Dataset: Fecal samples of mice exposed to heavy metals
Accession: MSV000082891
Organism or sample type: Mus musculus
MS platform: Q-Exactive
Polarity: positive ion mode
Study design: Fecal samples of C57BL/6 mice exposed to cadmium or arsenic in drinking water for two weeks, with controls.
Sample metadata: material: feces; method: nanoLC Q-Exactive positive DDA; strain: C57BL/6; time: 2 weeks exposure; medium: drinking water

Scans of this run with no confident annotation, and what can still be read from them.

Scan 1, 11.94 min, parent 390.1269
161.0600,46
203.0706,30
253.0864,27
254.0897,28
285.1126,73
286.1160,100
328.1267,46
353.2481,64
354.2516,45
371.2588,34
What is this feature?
The ion is C20H21O8+. The selected precursor is its M+1 isotope peak.

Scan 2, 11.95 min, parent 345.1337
123.0808,15 C8H11O+
137.0600,16 C8H9O2+
161.0600,15 C10H9O2+
203.0707,18 C12H11O3+
253.0863,28 C16H13O3+ (C3H8O3 lost)
273.1853,22
285.1127,100 C17H17O4+ (C2H4O2 lost)
291.1960,46
309.1124,15 C19H17O4+ (2 H2O lost)
327.1233,49 C19H19O5+ (H2O lost)
Best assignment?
C19H21O6+; most likely C19H20O6 as [M+H]+. No structure assigned.

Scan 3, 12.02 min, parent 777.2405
149.0601,26 C9H9O2+
150.0681,3
153.0551,4
161.0600,26 C10H9O2+
195.0657,30 C10H11O4+
203.0708,30 C12H11O3+
285.1129,5 C17H17O4+
311.0922,18 C18H15O5+
371.1129,100 C20H19O7+
372.1168,3
Which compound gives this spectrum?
Tentative composition C40H41O16+.

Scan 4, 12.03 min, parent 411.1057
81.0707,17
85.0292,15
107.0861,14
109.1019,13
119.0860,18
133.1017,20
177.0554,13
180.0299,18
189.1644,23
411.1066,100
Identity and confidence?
Formula candidates: C18H23N2O5S2+ 0.13. Small ions: 133.1017 C10H13+, 119.0860 C9H11+, 109.1019 C8H13+, 107.0861 C8H11+, 85.0292 C4H5O2+, 81.0707 C6H9+.

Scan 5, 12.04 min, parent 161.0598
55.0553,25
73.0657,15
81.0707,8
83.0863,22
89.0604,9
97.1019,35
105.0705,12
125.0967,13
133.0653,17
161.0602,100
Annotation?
Tentative composition C10H9O2+. Possibly formed in the source.

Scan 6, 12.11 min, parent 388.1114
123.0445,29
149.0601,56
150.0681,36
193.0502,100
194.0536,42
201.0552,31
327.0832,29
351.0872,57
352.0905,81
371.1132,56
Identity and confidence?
Mass differences fit 2 H2O to 352.0905. Small ions: 123.0445 C7H7O2+.

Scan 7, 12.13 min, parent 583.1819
149.0602,89 C9H9O2+
161.0601,48 C10H9O2+
195.0659,52 C10H11O4+
203.0709,38 C12H11O3+
283.0969,45 C17H15O4+
301.1080,73 C17H17O5+
327.0873,52 C18H15O6+
329.1028,100 C18H17O6+
529.1510,50 C30H25O9+ (3 H2O lost)
547.1617,51 C30H27O10+ (2 H2O lost)
Identity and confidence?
C30H31O12+; most likely C30H30O12 as [M+H]+. No structure assigned.

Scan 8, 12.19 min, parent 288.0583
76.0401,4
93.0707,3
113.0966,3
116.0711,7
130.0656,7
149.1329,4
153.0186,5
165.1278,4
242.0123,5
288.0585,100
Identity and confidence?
Small ions: 76.0401 C2H6NO2+.
